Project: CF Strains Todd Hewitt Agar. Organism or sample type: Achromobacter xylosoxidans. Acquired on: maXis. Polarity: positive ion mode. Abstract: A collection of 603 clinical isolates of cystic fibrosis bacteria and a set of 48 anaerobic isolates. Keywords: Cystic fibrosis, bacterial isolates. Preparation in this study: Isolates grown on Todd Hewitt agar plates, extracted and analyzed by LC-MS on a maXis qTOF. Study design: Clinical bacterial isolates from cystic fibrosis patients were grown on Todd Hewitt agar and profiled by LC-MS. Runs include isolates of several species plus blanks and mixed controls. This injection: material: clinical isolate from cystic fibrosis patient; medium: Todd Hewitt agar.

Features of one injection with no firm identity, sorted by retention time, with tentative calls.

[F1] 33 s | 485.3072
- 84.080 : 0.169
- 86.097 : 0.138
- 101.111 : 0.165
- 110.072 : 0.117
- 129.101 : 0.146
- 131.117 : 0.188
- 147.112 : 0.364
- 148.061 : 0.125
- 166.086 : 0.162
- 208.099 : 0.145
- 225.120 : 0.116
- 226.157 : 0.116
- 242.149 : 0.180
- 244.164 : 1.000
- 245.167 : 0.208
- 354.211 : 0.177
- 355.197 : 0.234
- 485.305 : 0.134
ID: By mass alone: 86.097 C5H12N+, 84.080 C5H10N+. Possible markers: 84.080 (lysine or pipecolate immonium). Formula: undetermined. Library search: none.

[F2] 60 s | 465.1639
- 84.044 : 0.150 <C4H6NO+>
- 102.055 : 0.207 <C4H8NO2+>
- 104.053 : 0.209 <C4H10NS+>
- 127.086 : 1.000 <C6H11N2O+>
- 130.049 : 0.130 <C5H8NO3+>
- 133.062 : 0.162
- 134.045 : 0.283 <C4H8NO4+>
- 155.079 : 0.139
- 170.061 : 0.134 <C11H8NO+>
- 175.089 : 0.416 <C7H15N2OS+>
- 181.056 : 0.137
- 182.063 : 0.150 <C9H12NOS+>
- 188.074 : 0.203 <C8H14NO2S+>
- 203.083 : 0.237
- 227.063 : 0.189
- 245.076 : 0.801 <C9H13N2O6+>
- 246.078 : 0.184
- 263.085 : 0.133 <C9H15N2O7+>
ID: C17H29N4O9S+; most likely C17H28N4O9S as [M+H]+. No structure assigned.
Chance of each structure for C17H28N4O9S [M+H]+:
  CSCCC(NC(=O)C(C)N)C(=O)NC(CCC(=O)O)C(=O)NC(CC(=O)O)C(=O)O (in silico) 0.18
  not listed 0.82

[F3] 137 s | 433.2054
- 118.064 : 0.091 <C8H8N+>
- 124.066 : 0.084
- 127.051 : 0.101 <C5H7N2O2+>
- 130.051 : 0.089
- 132.078 : 0.126
- 136.079 : 0.163
- 144.082 : 0.152
- 146.058 : 0.423
- 155.080 : 0.132 <C7H11N2O2+>
- 156.075 : 0.091 <C6H10N3O2+>
- 157.059 : 0.087 <C6H9N2O3+>
- 160.088 : 0.092
- 167.084 : 0.088 <C13H11+>
- 188.070 : 1.000 <C11H10NO2+>
- 189.077 : 0.104
- 199.110 : 0.088 <C14H15O+>
- 205.095 : 0.305 <C11H13N2O2+>
- 216.033 : 0.086
ID: Best ion formula, uncertain: C21H29N4O6+.
Chance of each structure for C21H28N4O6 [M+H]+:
  CC(C)C(NC(=O)CCC(N)C(=O)O)C(=O)NC(Cc1c[nH]c2ccccc12)C(=O)O (in silico) 0.05
  CC(C)(C)OC(=O)NC(CCC(=O)NC(Cc1c[nH]c2ccccc12)C(=O)O)C(N)=O 0.04
  CC(C)C(NC(=O)C(N)CCC(=O)O)C(=O)NC(Cc1c[nH]c2ccccc12)C(=O)O 0.04
  not listed 0.87

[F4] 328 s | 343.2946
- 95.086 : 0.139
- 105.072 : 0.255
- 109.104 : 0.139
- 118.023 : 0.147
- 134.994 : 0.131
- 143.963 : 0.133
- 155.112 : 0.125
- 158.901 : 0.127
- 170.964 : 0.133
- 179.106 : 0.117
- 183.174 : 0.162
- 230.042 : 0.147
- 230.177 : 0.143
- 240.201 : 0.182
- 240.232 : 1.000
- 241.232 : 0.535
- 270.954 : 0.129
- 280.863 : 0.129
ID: Best ion formula, uncertain: C19H39N2O3+. Some main peaks are unassigned, so the spectrum may be mixed.

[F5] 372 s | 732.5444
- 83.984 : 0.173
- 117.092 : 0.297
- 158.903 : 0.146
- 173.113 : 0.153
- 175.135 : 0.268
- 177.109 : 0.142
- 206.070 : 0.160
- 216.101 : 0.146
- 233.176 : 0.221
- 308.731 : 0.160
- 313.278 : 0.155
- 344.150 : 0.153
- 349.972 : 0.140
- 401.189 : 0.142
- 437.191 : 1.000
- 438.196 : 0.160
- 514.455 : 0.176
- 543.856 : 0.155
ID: By mass alone: 117.092 C6H13O2+. Formula: undetermined. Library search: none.

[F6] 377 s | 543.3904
- 100.988 : 0.049
- 130.089 : 0.050
- 157.024 : 0.046
- 206.079 : 0.045
- 209.095 : 0.045 <C15H13O+>
- 234.060 : 0.060
- 250.186 : 0.046
- 270.184 : 0.141 <C18H24NO+>
- 271.182 : 0.051 <C17H23N2O+>
- 272.047 : 0.053
- 272.199 : 1.000 <C18H26NO+>
- 273.208 : 0.131
- 300.249 : 0.050
- 309.031 : 0.047
- 325.104 : 0.046
- 411.947 : 0.054
- 420.227 : 0.050
- 463.240 : 0.049
ID: Best ion formula, uncertain: C36H51N2O2+. A better scan would help confirm this.

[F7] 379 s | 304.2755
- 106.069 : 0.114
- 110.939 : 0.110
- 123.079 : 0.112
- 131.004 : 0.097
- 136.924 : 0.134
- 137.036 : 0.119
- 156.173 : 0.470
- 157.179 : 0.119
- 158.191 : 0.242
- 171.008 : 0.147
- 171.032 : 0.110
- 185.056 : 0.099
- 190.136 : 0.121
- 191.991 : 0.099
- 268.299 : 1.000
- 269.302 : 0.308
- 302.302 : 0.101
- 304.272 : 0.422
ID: Mass differences fit HCl to 268.299. By mass alone: 158.191 C10H24N+, 156.173 C10H22N+. Formula: undetermined. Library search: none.

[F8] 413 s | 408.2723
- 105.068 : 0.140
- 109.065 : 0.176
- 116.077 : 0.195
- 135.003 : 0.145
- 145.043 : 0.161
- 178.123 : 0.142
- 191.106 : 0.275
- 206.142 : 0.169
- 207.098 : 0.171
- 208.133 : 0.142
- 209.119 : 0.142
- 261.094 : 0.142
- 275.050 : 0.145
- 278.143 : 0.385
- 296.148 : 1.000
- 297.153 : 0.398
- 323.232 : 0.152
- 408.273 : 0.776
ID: Best ion formula, uncertain: C23H38NO5+. A better scan would help confirm this.

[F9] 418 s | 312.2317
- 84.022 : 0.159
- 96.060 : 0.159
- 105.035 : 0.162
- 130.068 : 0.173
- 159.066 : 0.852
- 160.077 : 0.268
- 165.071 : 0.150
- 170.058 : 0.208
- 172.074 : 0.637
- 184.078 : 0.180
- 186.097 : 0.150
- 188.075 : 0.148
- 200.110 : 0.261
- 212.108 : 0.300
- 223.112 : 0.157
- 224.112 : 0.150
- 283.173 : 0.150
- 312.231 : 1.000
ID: C21H30NO+; most likely C21H29NO as [M+H]+. No structure assigned. Some main peaks are unassigned, so the spectrum may be mixed.

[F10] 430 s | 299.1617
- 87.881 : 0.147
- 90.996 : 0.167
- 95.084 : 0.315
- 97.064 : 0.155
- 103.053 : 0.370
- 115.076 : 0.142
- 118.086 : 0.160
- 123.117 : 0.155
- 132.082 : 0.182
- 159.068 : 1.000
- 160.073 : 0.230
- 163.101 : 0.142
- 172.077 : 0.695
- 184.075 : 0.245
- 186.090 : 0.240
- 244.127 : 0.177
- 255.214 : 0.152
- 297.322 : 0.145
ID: By mass alone: 123.117 C9H15+, 118.086 C5H12NO2+, 115.076 C6H11O2+. Formula: undetermined. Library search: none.

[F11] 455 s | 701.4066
- 89.057 : 0.107
- 157.104 : 0.118
- 181.158 : 0.103 <C12H21O+>
- 210.146 : 0.118
- 211.131 : 0.115
- 276.165 : 0.102
- 315.102 : 0.210
- 335.123 : 0.108
- 337.168 : 0.105
- 362.221 : 0.128
- 365.192 : 0.174
- 398.188 : 0.113
- 409.288 : 0.449 <C22H42NaO5+>
- 410.298 : 0.213
- 503.235 : 0.233
- 531.280 : 0.121
- 555.346 : 0.128 <C28H52NaO9+ loss of C6H10O4>
- 701.406 : 1.000 <C34H62NaO13+ precursor>
ID: Tentatively CCCCCCCCCC(CC(=O)O)OC(=O)CC(CCCCCCC)OC1OC(C)C(O)C(O)C1OC1OC(C)C(O)C(O)C1O or a related isomer (C34H62O13, [M+Na]+). A better scan would help confirm this.
Chance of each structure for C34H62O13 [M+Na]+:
  CCCCCCCCCC(CC(=O)O)OC(=O)CC(CCCCCCC)OC1OC(C)C(O)C(O)C1OC1OC(C)C(O)C(O)C1O 0.34
  not listed 0.66

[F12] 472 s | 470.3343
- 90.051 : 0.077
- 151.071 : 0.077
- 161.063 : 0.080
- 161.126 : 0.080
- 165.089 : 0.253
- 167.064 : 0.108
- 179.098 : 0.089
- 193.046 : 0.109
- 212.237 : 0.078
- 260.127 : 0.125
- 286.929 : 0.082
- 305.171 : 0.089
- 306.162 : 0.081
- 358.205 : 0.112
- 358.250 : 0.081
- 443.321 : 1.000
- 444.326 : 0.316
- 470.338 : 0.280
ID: Mass differences fit HCN to 443.321. Formula: undetermined. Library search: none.

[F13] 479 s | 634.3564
- 179.122 : 0.148
- 197.135 : 0.141
- 202.160 : 0.141 <C14H20N+>
- 215.163 : 0.152 <C12H23O3+>
- 215.957 : 0.139
- 216.168 : 0.171
- 260.166 : 0.139
- 308.192 : 0.206 <C11H26N5O5+>
- 310.161 : 0.156
- 320.180 : 0.308
- 338.192 : 0.225
- 351.206 : 0.300 <C22H27N2O2+>
- 400.214 : 0.274
- 402.182 : 0.158 <C17H28N3O8+>
- 462.216 : 0.287
- 552.372 : 0.176
- 574.332 : 0.557 <C28H44N7O6+ loss of C2H4O2>
- 634.353 : 1.000 <C30H48N7O8+ precursor>
ID: Best ion formula, uncertain: C30H48N7O8+. The call may need more than this one scan.

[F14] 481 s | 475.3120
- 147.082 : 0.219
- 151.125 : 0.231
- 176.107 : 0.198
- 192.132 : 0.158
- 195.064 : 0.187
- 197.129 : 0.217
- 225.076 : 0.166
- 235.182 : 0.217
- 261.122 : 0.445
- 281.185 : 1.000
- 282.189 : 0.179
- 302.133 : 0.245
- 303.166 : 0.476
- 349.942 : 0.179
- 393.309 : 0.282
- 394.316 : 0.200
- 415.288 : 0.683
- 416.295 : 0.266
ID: Mass differences fit C2H4O2 to 415.288. Formula: undetermined. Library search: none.

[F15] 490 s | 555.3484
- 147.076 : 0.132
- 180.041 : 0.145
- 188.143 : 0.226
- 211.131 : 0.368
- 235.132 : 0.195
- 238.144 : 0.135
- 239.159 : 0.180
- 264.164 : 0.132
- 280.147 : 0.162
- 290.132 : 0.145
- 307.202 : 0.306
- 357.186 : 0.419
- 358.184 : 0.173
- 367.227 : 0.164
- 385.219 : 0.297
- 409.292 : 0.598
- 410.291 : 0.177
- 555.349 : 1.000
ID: The ion is C28H52NaO9+. A better scan would help confirm this.

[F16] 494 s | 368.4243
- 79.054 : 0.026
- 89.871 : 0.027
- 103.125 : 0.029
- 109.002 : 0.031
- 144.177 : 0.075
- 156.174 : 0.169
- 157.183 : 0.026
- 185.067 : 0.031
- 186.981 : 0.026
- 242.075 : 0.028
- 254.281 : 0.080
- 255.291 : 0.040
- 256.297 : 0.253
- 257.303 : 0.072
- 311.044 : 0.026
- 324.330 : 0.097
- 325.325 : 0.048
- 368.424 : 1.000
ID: C25H54N+; most likely C25H54N as [M]+. No structure assigned.

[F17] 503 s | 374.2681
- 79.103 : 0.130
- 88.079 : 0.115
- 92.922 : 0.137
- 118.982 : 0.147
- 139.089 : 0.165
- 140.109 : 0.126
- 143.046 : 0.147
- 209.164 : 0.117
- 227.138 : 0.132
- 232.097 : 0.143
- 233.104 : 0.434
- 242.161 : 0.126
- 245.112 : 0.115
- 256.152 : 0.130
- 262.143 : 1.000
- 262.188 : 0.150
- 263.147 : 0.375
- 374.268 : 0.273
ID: Best ion formula, uncertain: C23H36NO3+. Some main peaks are unassigned, so the spectrum may be mixed.

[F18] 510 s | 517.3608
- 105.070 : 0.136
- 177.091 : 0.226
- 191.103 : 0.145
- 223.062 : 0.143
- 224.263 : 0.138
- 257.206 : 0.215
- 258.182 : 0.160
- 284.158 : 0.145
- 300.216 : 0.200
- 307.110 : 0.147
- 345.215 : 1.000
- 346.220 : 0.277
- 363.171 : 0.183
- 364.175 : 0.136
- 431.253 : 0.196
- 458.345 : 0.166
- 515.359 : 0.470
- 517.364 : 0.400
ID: By mass alone: 105.070 C8H9+. Formula: undetermined. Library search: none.

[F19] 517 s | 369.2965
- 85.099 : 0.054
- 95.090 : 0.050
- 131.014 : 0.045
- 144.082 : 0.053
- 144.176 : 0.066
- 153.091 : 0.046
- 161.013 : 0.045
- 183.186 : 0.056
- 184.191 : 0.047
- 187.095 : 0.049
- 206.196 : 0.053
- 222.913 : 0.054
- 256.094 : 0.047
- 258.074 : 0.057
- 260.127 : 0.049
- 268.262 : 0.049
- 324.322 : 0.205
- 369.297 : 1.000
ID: By mass alone: 144.176 C9H22N+. Formula: undetermined. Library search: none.

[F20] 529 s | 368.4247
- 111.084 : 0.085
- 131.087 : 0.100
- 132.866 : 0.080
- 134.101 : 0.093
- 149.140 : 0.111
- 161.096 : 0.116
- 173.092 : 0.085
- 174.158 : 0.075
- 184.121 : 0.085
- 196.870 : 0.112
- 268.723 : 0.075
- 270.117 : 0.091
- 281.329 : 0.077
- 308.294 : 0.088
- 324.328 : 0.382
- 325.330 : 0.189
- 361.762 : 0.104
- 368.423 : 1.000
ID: Best ion formula, uncertain: C25H54N+. A better scan would help confirm this. Some main peaks are unassigned, so the spectrum may be mixed.

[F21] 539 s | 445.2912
- 50.901 : 0.016
- 119.060 : 0.014
- 121.027 : 0.014
- 147.114 : 0.016
- 163.070 : 0.014
- 277.104 : 0.024 <C13H18NaO5+ loss of C12H24>
- 277.266 : 0.016
- 283.257 : 0.014
- 331.180 : 0.018
- 333.168 : 0.127 <C17H26NaO5+ loss of C8H16>
- 334.168 : 0.021
- 335.232 : 0.014
- 388.221 : 0.019
- 389.226 : 0.155 <C21H34NaO5+ loss of C4H8>
- 390.230 : 0.039
- 391.233 : 0.021
- 443.325 : 0.021
- 445.291 : 1.000 <C25H42NaO5+ precursor>
ID: Best ion formula, uncertain: C25H42NaO5+. Another ion of the same compound would help confirm this.

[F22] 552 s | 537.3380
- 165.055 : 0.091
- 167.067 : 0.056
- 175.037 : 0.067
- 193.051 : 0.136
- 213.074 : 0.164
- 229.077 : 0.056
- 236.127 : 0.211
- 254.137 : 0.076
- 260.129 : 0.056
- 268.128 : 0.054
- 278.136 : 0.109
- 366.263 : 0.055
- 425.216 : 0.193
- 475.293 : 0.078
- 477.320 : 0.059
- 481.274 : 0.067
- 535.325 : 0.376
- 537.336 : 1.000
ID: Mass differences fit C4H8 to 481.274. Formula: undetermined. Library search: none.

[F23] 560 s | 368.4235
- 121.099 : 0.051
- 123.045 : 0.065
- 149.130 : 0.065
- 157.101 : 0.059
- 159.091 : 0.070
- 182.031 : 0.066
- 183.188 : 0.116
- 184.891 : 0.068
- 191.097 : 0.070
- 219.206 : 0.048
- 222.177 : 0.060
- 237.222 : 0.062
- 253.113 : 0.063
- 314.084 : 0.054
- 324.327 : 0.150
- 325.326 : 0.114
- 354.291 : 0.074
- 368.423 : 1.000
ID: Best ion formula, uncertain: C25H54N+. A better scan would help confirm this.

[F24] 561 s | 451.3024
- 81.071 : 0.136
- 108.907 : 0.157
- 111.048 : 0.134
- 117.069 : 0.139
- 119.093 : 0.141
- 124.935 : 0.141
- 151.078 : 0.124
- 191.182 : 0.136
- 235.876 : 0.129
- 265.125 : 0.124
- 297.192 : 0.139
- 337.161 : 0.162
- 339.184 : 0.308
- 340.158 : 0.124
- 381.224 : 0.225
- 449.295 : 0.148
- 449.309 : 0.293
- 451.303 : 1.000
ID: Best ion formula, uncertain: C24H44NaO6+. Some main peaks are unassigned, so the spectrum may be mixed.

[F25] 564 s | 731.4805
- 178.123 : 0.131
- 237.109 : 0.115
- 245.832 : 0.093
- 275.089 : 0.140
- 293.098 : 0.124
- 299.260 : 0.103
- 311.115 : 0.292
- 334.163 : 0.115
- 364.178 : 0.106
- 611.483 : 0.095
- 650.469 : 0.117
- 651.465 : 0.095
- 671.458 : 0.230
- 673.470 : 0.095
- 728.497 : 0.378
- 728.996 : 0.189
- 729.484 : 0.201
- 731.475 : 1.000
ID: Mass differences fit C2H4O2 to 671.458. Formula: undetermined. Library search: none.
